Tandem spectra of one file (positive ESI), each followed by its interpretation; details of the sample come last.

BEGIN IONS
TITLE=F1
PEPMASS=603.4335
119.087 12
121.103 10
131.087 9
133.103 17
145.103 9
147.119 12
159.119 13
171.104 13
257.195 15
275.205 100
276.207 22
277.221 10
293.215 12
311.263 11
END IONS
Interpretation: Best ion formula, uncertain: C36H59O7+. This ion alone may not settle the call. Estimated probability 0.60. Retention time: 1056 s.
Annotated peaks: 119.087 = C9H11+; 121.103 = C9H13+; 131.087 = C10H11+; 133.103 = C10H13+; 145.103 = C11H13+; 147.119 = C11H15+; 159.119 = C12H15+; 171.104 = C9H15O3+; 257.195 = C18H25O+; 275.205 = C18H27O2+; 277.221 = C18H29O2+; 293.215 = C18H29O3+; 311.263 = C19H35O3+

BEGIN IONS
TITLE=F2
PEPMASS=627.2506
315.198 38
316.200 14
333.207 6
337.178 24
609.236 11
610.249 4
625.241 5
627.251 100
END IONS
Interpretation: Mass differences fit H2O to 609.236. Tentative formulas, best first: C34H35N4O8+ (score 0.17, explains 100%). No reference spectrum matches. Retention time: 1071 s.

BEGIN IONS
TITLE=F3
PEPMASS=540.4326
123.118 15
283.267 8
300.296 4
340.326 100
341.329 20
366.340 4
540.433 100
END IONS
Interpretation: Likely formula C31H57NO6 ([M+H]+, ion C31H58NO6+). Likely class: Fatty Acyls. Estimated probability 0.81. Retention time: 1084 s.
Annotated peaks: 123.118 = C9H15+; 283.267 = C18H35O2+; 340.326 = C21H42NO2+; 540.433 = C31H58NO6+ precursor
Candidates for C31H57NO6 [M+H]+, with the chance of each: CCCCCCCCCCCCCCCC(=O)OCCN1C(C)(C)CC(OC(=O)CCC(=O)O)CC1(C)C (in silico), p=0.23; not listed, p=0.77

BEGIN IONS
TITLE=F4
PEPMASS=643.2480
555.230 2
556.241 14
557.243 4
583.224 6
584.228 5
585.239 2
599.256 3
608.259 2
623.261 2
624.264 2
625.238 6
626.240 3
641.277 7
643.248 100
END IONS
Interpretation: Mass differences fit H2O to 625.238, CO2 to 599.256, C2H4O2 to 583.224. No confident formula. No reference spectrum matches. Retention time: 1087 s.

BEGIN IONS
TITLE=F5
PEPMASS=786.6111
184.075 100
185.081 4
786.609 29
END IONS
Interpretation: Best ion formula, uncertain: C44H85NO8P+. Estimated probability 0.83. Retention time: 1161 s.

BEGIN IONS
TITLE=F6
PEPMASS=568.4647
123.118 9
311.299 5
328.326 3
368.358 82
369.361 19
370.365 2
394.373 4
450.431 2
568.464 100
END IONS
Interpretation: Likely formula C33H61NO6 ([M+H]+, ion C33H62NO6+). Estimated probability 0.84. Retention time: 1178 s.
Annotated peaks: 123.118 = C9H15+; 311.299 = C20H39O2+; 328.326 = C20H42NO2+; 368.358 = C23H46NO2+; 394.373 = C25H48NO2+; 568.464 = C33H62NO6+ precursor
Candidates for C33H61NO6 [M+H]+, with the chance of each: CCCCCCCCCCCCCCCCCC(=O)OCCN1C(C)(C)CC(OC(=O)CCC(=O)O)CC1(C)C (in silico), p=0.21; not listed, p=0.79

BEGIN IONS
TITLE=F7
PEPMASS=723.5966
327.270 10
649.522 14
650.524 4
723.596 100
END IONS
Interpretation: Best ion formula, uncertain: C45H80NaO5+. Retention time: 1216 s.
Annotated peaks: 649.522 = C41H70NaO4+ (C4H10O lost); 723.596 = C45H80NaO5+ precursor

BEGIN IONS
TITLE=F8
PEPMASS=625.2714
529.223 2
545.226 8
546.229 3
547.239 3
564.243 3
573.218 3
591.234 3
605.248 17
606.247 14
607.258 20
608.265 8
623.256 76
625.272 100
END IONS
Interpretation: Mass differences fit H2O to 607.258. Tentative formulas, best first: C34H41O11+ (score 0.74, explains 93%); C22H45N2O18+ (score 0.09, explains 98%). The first would be C34H40O11 as [M+H]+. Under C34H41O11+: main product ions: 607.258 C34H39O10+, 591.234 C33H35O10+, 573.218 C33H33O9+, 547.239 C32H35O8+, 545.226 C32H33O8+. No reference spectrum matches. Retention time: 1242 s.

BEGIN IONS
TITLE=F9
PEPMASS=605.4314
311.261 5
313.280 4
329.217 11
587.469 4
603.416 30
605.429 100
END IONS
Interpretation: Best ion formula, uncertain: C30H62NaO10+. This scan alone may not settle the call. Retention time: 1254 s.

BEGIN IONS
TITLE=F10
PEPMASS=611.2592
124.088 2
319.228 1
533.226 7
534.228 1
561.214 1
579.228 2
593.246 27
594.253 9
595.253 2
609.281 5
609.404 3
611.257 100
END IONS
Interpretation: Mass differences fit H2O to 593.246. Tentative formulas, best first: C39H35N2O5+ (score 0.62, explains 77%); C33H39O11+ (score 0.11, explains 83%). Under C39H35N2O5+: peaks explained: 593.246 C39H33N2O4+, 533.226 C37H29N2O2+. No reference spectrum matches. Retention time: 1269 s.

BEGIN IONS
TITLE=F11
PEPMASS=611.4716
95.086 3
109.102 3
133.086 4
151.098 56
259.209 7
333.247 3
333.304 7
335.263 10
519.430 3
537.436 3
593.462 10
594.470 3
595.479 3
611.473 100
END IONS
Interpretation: Best ion formula, uncertain: C39H63O5+. Retention time: 1336 s.
Annotated peaks: 95.086 = C7H11+; 109.102 = C8H13+; 151.098 = C6H15O4+; 259.209 = C18H27O+; 333.247 = C21H33O3+; 333.304 = C19H41O4+; 335.263 = C21H35O3+; 537.436 = C36H57O3+ (C3H6O2 lost); 593.462 = C39H61O4+ (H2O lost); 611.473 = C39H63O5+ precursor

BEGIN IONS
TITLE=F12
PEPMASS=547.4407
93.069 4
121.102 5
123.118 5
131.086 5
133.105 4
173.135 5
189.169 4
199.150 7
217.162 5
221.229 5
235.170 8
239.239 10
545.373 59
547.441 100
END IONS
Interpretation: Fragments with one fitting formula: 123.118 C9H15+, 121.102 C9H13+. No confident formula. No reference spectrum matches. Retention time: 1338 s.

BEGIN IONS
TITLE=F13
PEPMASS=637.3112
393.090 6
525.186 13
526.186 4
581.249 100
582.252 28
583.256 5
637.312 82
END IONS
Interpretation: Mass differences fit C4H8 to 581.249. Tentative formulas, best first: C27H50NaO15+ (score 0.15, explains 100%). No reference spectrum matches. Retention time: 1343 s.

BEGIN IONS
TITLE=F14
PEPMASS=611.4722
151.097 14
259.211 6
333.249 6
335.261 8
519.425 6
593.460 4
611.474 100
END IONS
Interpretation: Best ion formula, uncertain: C39H63O5+. Retention time: 1345 s.
Annotated peaks: 151.097 = C6H15O4+; 333.249 = C21H33O3+; 335.261 = C21H35O3+; 519.425 = C36H55O2+ (C3H8O3 lost); 593.460 = C39H61O4+ (H2O lost); 611.474 = C39H63O5+ precursor

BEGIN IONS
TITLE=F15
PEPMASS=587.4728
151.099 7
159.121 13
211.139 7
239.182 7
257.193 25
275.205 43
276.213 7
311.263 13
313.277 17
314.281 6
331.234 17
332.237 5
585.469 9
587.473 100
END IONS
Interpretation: Best ion formula, uncertain: C37H63O5+. Retention time: 1346 s.
Annotated peaks: 151.099 = C6H15O4+; 239.182 = C18H23+; 257.193 = C18H25O+; 275.205 = C18H27O2+; 311.263 = C19H35O3+; 313.277 = C19H37O3+

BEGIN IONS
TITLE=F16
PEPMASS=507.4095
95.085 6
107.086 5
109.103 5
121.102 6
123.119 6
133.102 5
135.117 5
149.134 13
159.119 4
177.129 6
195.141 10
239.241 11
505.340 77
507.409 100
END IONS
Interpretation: Fragments with one fitting formula: 159.119 C12H15+, 149.134 C11H17+, 123.119 C9H15+, 109.103 C8H13+. No confident formula. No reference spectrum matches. Retention time: 1355 s.

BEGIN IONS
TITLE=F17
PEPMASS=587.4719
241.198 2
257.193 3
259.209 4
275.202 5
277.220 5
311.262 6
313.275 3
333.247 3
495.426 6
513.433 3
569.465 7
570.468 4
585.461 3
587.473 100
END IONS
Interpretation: Best ion formula, uncertain: C37H63O5+. Estimated probability 0.80. Retention time: 1356 s.
Annotated peaks: 241.198 = C18H25+; 257.193 = C18H25O+; 259.209 = C18H27O+; 275.202 = C18H27O2+; 277.220 = C18H29O2+; 311.262 = C19H35O3+; 313.275 = C19H37O3+; 333.247 = C21H33O3+; 495.426 = C34H55O2+ (C3H8O3 lost); 513.433 = C34H57O3+ (C3H6O2 lost); 569.465 = C37H61O4+ (H2O lost); 587.473 = C37H63O5+ precursor

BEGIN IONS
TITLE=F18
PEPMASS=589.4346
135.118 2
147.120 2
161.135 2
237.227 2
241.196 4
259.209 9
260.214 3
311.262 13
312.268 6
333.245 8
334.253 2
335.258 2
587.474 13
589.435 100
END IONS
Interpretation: Fragments with one fitting formula: 135.118 C10H15+. No confident formula. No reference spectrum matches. Retention time: 1377 s.

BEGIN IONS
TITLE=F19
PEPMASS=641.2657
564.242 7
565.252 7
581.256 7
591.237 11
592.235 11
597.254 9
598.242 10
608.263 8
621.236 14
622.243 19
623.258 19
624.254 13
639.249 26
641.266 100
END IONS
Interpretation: Best ion formula, uncertain: C35H37N4O8+. Estimated probability 0.86. Retention time: 1396 s.
Annotated peaks: 565.252 = C33H33N4O5+ (C2H4O3 lost); 623.258 = C35H35N4O7+ (H2O lost); 641.266 = C35H37N4O8+ precursor

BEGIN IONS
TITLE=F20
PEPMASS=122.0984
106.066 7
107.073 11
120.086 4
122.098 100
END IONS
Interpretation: Tentatively N,N-Dimethylaniline, CN(C)c1ccccc1 (C8H11N, [M+H]+). This scan alone may not settle the call. Estimated probability 0.53. Retention time: 1517 s.
Annotated peaks: 106.066 = C7H8N+ (CH4 lost); 122.098 = C8H12N+ precursor
Candidates for C8H11N [M+H]+, with the chance of each: N,N-Dimethylaniline, CN(C)c1ccccc1, p=0.53; 2,4,6-Trimethylpyridine, Cc1cc(C)nc(C)c1, p=0.05; not listed, p=0.42

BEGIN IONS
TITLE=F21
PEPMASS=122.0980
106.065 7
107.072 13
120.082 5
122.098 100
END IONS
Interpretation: Tentatively N,N-Dimethylaniline, CN(C)c1ccccc1 (C8H11N, [M+H]+). This scan alone may not settle the call. Estimated probability 0.55. Retention time: 1524 s.
Annotated peaks: 106.065 = C7H8N+ (CH4 lost); 122.098 = C8H12N+ precursor
Candidates for C8H11N [M+H]+, with the chance of each: N,N-Dimethylaniline, CN(C)c1ccccc1, p=0.55; 2,4,6-Trimethylpyridine, Cc1cc(C)nc(C)c1, p=0.05; not listed, p=0.40

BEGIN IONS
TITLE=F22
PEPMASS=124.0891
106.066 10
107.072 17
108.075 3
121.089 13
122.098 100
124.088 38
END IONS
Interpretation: Best ion formula, uncertain: C6H10N3+. Retention time: 1694 s.

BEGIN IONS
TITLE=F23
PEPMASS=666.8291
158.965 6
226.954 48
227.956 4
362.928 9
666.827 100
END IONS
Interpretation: Likely inorganic or metal-containing ion. Estimated probability 0.80. Retention time: 1725 s.

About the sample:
Organism or sample type: Desmonostoc sp.
Acquired on: impact
This injection: strain: Cc2 (strain 142); fraction: BB1
Dataset: Fractionation of strain 142 and 5
Accession: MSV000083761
